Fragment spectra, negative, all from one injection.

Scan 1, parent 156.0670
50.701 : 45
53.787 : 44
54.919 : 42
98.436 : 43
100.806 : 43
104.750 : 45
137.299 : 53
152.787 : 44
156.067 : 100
Composition C7H10NO3-; not identified further. Another ion of the same compound would help confirm this. Some main peaks are unassigned, so the spectrum may be mixed. Elutes at 41.1 min. Collision energy 37.

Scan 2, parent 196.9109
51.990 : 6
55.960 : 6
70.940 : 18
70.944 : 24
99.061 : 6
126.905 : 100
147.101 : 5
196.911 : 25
Reads as inorganic or metal-containing ion. Elutes at 41.4 min. Collision energy 37.

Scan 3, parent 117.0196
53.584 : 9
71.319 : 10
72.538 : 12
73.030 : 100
Ion C4H5O4-, likely [M-H]- of C4H6O4; structure open. A better scan would help confirm this. Elutes at 41.4 min. Collision energy 37.
Fragment ions: m/z 73.030 C3H5O2- (CO2 lost)
Chance of each structure for C4H6O4 [M-H]-: Succinic acid, O=C(O)CCC(=O)O: 0.37 | Methylmalonic acid, CC(C(=O)O)C(=O)O: 0.06 | none of these: 0.57

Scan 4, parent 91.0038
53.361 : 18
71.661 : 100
Tentative composition C2H3O4-. Another ion of the same compound would help confirm this. Some main peaks are unassigned, so the spectrum may be mixed. Elutes at 41.9 min. Collision energy 37.

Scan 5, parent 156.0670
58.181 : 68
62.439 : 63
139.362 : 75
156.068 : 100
Composition C7H10NO3-; not identified further. Another ion of the same compound would help confirm this. Some main peaks are unassigned, so the spectrum may be mixed. Elutes at 41.9 min. Collision energy 37.

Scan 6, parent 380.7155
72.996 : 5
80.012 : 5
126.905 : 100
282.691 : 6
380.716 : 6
Reads as inorganic or metal-containing ion. Elutes at 41.9 min. Collision energy 37.

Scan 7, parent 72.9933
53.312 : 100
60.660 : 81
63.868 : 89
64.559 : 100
Tentative composition C2HO3-. A better scan would help confirm this. Some main peaks are unassigned, so the spectrum may be mixed. Elutes at 42.0 min. Collision energy 37.

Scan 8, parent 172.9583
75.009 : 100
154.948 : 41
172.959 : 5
Neutral losses: H2O to 154.948. The spectrum may be mixed. Elutes at 42.2 min. Collision energy 37.

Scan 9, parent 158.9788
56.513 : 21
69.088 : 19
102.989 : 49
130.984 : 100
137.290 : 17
Likely magnesium adduct ion: MgC3H3O6-. A better scan would help confirm this. Elutes at 42.2 min. Collision energy 37.

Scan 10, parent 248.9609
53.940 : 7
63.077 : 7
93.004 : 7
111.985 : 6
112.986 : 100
Reads as inorganic or metal-containing ion. Elutes at 42.3 min. Collision energy 37.

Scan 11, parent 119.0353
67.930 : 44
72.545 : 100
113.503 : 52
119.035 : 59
Composition C4H7O4-; not identified further. A better scan would help confirm this. Some main peaks are unassigned, so the spectrum may be mixed. Elutes at 42.4 min. Collision energy 37.

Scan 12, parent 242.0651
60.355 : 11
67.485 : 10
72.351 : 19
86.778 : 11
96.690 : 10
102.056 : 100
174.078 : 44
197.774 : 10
Ion C8H13NNaO6-, likely [M-H+HCOONa]- of C7H13NO4; structure open. Another ion of the same compound would help confirm this. Elutes at 42.5 min. Collision energy 37.
Fragment ions: m/z 174.078 C7H12NO4- (CHNaO2 lost) | m/z 102.056 C4H8NO2-

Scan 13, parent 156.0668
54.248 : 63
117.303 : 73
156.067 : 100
Composition C7H10NO3-; not identified further. Another ion of the same compound would help confirm this. Some main peaks are unassigned, so the spectrum may be mixed. Elutes at 42.5 min. Collision energy 37.

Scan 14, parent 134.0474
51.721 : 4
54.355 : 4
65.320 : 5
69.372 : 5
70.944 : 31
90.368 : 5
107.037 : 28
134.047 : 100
Composition C5H4N5-; not identified further. A better scan would help confirm this. Elutes at 42.9 min. Collision energy 37.

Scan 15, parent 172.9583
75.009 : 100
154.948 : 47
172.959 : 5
Neutral losses: H2O to 154.948. The spectrum may be mixed. Elutes at 43.0 min. Collision energy 37.

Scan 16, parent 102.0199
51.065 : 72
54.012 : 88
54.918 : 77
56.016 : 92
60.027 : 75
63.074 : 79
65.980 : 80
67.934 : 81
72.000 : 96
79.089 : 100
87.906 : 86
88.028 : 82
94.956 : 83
Tentative composition C3H4NO3-. Some main peaks are unassigned, so the spectrum may be mixed. The spectrum may be mixed. Elutes at 43.0 min. Collision energy 37.

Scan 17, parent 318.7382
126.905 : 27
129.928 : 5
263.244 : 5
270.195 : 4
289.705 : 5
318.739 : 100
Reads as inorganic or metal-containing ion. Elutes at 43.2 min. Collision energy 37.

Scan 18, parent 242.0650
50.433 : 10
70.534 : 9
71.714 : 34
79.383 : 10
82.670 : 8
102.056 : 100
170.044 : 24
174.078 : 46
Ion C8H13NNaO6-, likely [M-H+HCOONa]- of C7H13NO4; structure open. Likely class: Carboxylic acids and derivatives. Another ion of the same compound would help confirm this. Elutes at 43.3 min. Collision energy 37.
Fragment ions: m/z 174.078 C7H12NO4- (CHNaO2 lost) | m/z 170.044 C5H9NNaO4- (C3H4O2 lost) | m/z 102.056 C4H8NO2-

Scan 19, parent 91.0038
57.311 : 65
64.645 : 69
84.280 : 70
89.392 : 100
Tentative composition C2H3O4-. Another ion of the same compound would help confirm this. Some main peaks are unassigned, so the spectrum may be mixed. Elutes at 43.5 min. Collision energy 37.

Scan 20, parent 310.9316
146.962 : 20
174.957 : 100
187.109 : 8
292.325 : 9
Reads as inorganic or metal-containing ion. Elutes at 43.6 min. Collision energy 37.

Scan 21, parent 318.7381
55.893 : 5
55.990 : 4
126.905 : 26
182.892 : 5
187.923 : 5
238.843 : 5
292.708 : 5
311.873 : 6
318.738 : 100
Reads as inorganic or metal-containing ion. Elutes at 43.6 min. Collision energy 37.

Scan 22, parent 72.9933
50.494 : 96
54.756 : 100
Tentative composition C2HO3-. May be an in-source fragment. Some main peaks are unassigned, so the spectrum may be mixed. Elutes at 43.7 min. Collision energy 37.

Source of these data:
Organism: Mus musculus
MS platform: Thermo Q Exactive Plus Orbitrap
Treatment: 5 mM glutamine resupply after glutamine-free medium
Material: primary hepatocytes
Genotype: GLS2 knockout
Time: 60 min after glutamine
This injection: chromatography: Other; HILICpak VT50 2D column (150 mm x 2.0 mm, 5 µm particle size, Shodex, Japan)
Title: GLS2KO vs WT mouse hepatocytes
Accession: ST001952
